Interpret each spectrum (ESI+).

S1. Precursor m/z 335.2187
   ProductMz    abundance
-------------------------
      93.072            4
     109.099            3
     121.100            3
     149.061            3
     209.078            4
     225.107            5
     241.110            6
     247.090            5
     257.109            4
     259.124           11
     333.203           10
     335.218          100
Ion C18H32NaO4+, likely [M+Na]+ of C18H32O4; structure open. It comes off at 6.2 min.

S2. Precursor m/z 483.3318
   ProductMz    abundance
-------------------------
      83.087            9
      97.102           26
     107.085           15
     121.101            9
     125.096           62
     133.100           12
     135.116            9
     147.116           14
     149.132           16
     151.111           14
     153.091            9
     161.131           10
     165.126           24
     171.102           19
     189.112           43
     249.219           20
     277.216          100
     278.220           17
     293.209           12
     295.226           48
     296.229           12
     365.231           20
Ranked ion formulas (unconfirmed): C27H47O7+ (79% of fragment height). The first would be C27H46O7 as [M+H]+. Under C27H47O7+: fragment formulas: 365.231 C21H33O5+, 295.226 C18H31O3+, 293.209 C18H29O3+, 277.216 C18H29O2+, 249.219 C17H29O+, 189.112 C9H17O4+, 165.126 C11H17O+, 153.091 C9H13O2+, 151.111 C10H15O+, 149.132 C11H17+, 147.116 C11H15+, 135.116 C10H15+, 133.100 C10H13+, 125.096 C8H13O+, 121.101 C9H13+, 107.085 C8H11+, 97.102 C7H13+. It comes off at 6.2 min.

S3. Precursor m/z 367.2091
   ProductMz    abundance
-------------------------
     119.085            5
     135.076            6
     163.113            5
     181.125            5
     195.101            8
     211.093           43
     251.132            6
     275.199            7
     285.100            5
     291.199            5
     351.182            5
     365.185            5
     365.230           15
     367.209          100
Ion formula probably C18H32NaO6+. It comes off at 6.3 min.
Peak assignments: 119.085 = C9H11+; 195.101 = C11H15O3+; 211.093 = C9H16NaO4+; 367.209 = C18H32NaO6+ (precursor)

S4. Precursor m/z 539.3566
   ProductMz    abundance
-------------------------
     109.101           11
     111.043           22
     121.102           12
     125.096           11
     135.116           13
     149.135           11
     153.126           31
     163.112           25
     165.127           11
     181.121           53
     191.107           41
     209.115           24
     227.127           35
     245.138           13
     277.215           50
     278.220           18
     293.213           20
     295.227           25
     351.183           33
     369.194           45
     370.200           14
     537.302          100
Small ions: 163.112 C11H15O+, 135.116 C10H15+, 125.096 C8H13O+, 109.101 C8H13+. It comes off at 6.3 min.

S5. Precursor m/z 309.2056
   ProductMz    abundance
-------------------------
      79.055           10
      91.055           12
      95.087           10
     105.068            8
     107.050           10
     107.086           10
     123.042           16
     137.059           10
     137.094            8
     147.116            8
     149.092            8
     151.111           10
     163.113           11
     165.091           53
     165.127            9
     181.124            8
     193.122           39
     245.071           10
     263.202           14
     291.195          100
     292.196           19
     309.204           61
Ion C18H29O4+, likely [M+H]+ of C18H28O4; structure open. It comes off at 6.3 min.
Peak assignments: 91.055 = C7H7+; 107.086 = C8H11+; 137.059 = C8H9O2+; 147.116 = C11H15+; 151.111 = C10H15O+; 165.091 = C10H13O2+; 165.127 = C11H17O+; 193.122 = C12H17O2+; 291.195 = C18H27O3+ loss of H2O; 309.204 = C18H29O4+ (precursor)

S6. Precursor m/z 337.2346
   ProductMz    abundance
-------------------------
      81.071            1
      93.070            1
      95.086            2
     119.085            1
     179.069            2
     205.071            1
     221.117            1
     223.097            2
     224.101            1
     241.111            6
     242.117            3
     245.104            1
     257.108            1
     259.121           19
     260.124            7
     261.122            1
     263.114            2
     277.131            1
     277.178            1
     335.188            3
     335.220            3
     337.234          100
Composition C18H34NaO4+; not identified further. Another ion of the same compound would help confirm this. It comes off at 6.3 min.

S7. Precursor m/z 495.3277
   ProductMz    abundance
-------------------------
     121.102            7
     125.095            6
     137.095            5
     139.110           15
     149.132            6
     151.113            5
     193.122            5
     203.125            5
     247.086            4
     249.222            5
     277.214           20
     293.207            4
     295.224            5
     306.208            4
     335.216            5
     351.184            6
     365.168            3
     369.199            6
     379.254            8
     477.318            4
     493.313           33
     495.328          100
Neutral losses: H2O to 477.318. Small ions: 149.132 C11H17+, 121.102 C9H13+. It comes off at 6.4 min.

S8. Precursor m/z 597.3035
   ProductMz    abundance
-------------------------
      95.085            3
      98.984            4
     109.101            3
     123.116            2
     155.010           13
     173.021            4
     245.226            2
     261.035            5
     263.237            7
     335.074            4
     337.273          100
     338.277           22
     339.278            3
A weak lead: LPI 18:2, C27H49O12P, [M+H]+. It comes off at 6.6 min.
Peak assignments: 155.010 = C3H8O5P+; 173.021 = C3H10O6P+; 261.035 = C6H14O9P+; 263.237 = C18H31O+; 335.074 = C9H20O11P+; 337.273 = C21H37O3+

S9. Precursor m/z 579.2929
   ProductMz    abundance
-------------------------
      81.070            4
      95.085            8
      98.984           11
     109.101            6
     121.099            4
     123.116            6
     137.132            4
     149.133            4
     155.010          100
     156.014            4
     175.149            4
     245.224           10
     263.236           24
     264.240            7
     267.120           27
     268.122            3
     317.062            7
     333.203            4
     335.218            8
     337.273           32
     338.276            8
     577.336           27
Ion formula probably C27H48O11P+. It comes off at 6.6 min.
Peak assignments: 95.085 = C7H11+; 98.984 = H4O4P+; 109.101 = C8H13+; 123.116 = C9H15+; 137.132 = C10H17+; 155.010 = C3H8O5P+; 263.236 = C18H31O+; 317.062 = C9H18O10P+; 337.273 = C21H37O3+

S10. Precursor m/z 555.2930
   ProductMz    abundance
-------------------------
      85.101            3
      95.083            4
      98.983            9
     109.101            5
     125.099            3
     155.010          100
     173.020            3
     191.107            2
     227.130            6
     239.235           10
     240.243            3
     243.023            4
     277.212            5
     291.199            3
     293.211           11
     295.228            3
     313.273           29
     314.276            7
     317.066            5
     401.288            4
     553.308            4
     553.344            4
Likely the lipid LPI 16:0 (C25H49O12P, [M+H-H2O]+). It comes off at 6.8 min.
Peak assignments: 109.101 = C8H13+; 155.010 = C3H8O5P+; 293.211 = C18H29O3+; 313.273 = C19H37O3+; 401.288 = C22H41O6+

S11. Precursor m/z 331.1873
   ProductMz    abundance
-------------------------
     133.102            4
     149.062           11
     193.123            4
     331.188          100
Ion formula probably C18H28NaO4+. Another ion of the same compound would help confirm this. It comes off at 6.9 min.

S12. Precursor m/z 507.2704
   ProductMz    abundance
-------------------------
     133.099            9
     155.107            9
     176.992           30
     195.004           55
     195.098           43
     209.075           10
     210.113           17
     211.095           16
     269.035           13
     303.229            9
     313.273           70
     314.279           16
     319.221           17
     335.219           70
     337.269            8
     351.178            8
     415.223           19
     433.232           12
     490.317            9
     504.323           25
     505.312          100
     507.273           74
Composition C22H45NaO9P+; not identified further. Class: Glycerophospholipids. This scan alone may not settle the call. It comes off at 7.2 min.
Peak assignments: 155.107 = C9H15O2+; 176.992 = C3H7NaO5P+; 195.004 = C3H9NaO6P+; 195.098 = C9H16NaO3+; 211.095 = C11H15O4+; 313.273 = C19H37O3+; 337.269 = C19H38NaO3+; 415.223 = C21H36O6P+ loss of CH9NaO3; 507.273 = C22H45NaO9P+ (precursor)

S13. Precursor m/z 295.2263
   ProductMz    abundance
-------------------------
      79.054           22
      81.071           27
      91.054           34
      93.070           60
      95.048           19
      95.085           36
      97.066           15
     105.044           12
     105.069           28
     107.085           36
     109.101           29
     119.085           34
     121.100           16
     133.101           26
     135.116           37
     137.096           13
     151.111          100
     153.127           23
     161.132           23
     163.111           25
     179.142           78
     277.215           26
Ion C18H31O3+, likely [M+H]+ of C18H30O3; structure open. It comes off at 7.2 min.
Peak assignments: 79.054 = C6H7+; 91.054 = C7H7+; 93.070 = C7H9+; 95.048 = C6H7O+; 95.085 = C7H11+; 105.069 = C8H9+; 107.085 = C8H11+; 109.101 = C8H13+; 119.085 = C9H11+; 121.100 = C9H13+; 133.101 = C10H13+; 135.116 = C10H15+; 137.096 = C9H13O+; 151.111 = C10H15O+; 153.127 = C10H17O+; 161.132 = C12H17+; 163.111 = C11H15O+; 179.142 = C12H19O+; 277.215 = C18H29O2+ loss of H2O

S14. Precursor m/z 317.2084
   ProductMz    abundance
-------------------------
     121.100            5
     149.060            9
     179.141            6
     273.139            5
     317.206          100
Ion C18H30NaO3+, likely [M+Na]+ of C18H30O3; structure open. It comes off at 7.2 min.
Peak assignments: 121.100 = C9H13+; 149.060 = C9H9O2+; 179.141 = C10H20NaO+; 317.206 = C18H30NaO3+ (precursor)

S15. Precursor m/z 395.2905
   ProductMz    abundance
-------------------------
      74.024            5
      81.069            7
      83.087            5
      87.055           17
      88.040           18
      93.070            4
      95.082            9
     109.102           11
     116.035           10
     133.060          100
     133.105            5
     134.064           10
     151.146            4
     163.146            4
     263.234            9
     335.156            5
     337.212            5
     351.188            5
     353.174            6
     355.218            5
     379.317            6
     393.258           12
Small ions: 116.035 C4H6NO3+, 109.102 C8H13+, 87.055 C3H7N2O+, 81.069 C6H9+, 74.024 C2H4NO2+. Ranked ion formulas (unconfirmed): C22H39N2O4+ (47% of fragment height). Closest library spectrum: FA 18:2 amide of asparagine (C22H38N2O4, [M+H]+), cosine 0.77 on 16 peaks; too weak to name it. It comes off at 7.3 min.

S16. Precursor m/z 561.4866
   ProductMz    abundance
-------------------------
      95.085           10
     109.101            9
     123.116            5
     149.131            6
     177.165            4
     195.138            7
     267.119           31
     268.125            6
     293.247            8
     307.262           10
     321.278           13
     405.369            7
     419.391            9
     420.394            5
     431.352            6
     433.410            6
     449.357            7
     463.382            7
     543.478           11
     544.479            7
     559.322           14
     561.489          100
Composition C36H65O4+; not identified further. It comes off at 7.4 min.

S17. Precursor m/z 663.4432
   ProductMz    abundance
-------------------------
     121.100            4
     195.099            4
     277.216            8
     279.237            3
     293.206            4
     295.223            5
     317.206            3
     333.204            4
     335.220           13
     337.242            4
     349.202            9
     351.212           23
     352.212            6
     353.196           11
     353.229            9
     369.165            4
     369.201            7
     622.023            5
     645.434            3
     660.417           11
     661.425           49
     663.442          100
Not annotated. It comes off at 7.4 min.

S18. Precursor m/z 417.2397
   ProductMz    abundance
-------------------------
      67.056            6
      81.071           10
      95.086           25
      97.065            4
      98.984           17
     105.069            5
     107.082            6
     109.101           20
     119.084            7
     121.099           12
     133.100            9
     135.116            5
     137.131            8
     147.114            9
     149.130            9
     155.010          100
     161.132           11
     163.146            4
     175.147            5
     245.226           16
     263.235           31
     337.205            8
Ion formula probably C21H38O6P+. It comes off at 7.4 min.
Peak assignments: 95.086 = C7H11+; 97.065 = C6H9O+; 98.984 = H4O4P+; 105.069 = C8H9+; 109.101 = C8H13+; 119.084 = C9H11+; 133.100 = C10H13+; 135.116 = C10H15+; 155.010 = C3H8O5P+; 161.132 = C12H17+; 175.147 = C13H19+; 245.226 = C18H29+; 263.235 = C18H31O+
Ranked candidates for C21H37O6P [M+H]+: CPA(18:2(9Z,12Z)/0:0), CCCCCC=CCC=CCCCCCCCC(=O)OCC1COP(=O)(O)O1, p=0.43; none of these, p=0.57

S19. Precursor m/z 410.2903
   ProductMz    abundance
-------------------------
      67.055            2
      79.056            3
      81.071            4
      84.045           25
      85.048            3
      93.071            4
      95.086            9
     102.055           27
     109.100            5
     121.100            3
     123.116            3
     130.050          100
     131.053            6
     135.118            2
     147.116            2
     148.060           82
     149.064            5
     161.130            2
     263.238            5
Ion C23H40NO5+, likely [M+H]+ of C23H39NO5; structure open. It comes off at 7.5 min.
Peak assignments: 84.045 = C4H6NO+; 95.086 = C7H11+; 102.055 = C4H8NO2+; 130.050 = C5H8NO3+; 148.060 = C5H10NO4+; 263.238 = C18H31O+

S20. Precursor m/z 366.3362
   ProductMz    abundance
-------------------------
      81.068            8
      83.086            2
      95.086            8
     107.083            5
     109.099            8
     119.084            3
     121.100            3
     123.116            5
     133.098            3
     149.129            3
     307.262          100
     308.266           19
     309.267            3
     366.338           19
Neutral losses: C3H9N to 307.262. Ranked ion formulas (unconfirmed): C23H44NO2+ (45% of fragment height). The first would be C23H43NO2 as [M+H]+. Under C23H44NO2+: main product ions: 307.262 C20H35O2+, 123.116 C9H15+, 95.086 C7H11+. It comes off at 7.5 min.

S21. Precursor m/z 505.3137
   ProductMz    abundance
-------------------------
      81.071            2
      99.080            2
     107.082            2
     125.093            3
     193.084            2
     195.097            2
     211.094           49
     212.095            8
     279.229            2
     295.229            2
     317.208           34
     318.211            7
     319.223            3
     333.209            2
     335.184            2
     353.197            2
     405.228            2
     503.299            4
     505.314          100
Ion formula probably C27H46NaO7+. It comes off at 7.5 min.
Peak assignments: 125.093 = C6H14NaO+; 211.094 = C9H16NaO4+; 317.208 = C18H30NaO3+; 319.223 = C18H32NaO3+; 505.314 = C27H46NaO7+ (precursor)

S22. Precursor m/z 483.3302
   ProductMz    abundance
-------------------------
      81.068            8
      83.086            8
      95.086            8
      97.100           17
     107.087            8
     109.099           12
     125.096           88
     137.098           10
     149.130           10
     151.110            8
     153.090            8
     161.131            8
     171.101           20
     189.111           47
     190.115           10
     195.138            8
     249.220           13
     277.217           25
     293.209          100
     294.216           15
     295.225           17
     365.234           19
Ion formula probably C27H47O7+. Another ion of the same compound would help confirm this. It comes off at 7.6 min.
Peak assignments: 83.086 = C6H11+; 95.086 = C7H11+; 97.100 = C7H13+; 125.096 = C8H13O+; 151.110 = C10H15O+; 153.090 = C9H13O2+; 171.101 = C9H15O3+; 195.138 = C12H19O2+; 249.220 = C17H29O+; 293.209 = C18H29O3+; 295.225 = C18H31O3+

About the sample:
Source given for the study: food metagenome
Acquired on: maXis
Preparation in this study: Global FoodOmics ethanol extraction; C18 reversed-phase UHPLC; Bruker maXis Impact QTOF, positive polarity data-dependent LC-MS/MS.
Setting: food
Method: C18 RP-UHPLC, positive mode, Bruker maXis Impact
Food type: Poppy_seeds
Material: poppy seeds
Extract: ethanol
Dataset: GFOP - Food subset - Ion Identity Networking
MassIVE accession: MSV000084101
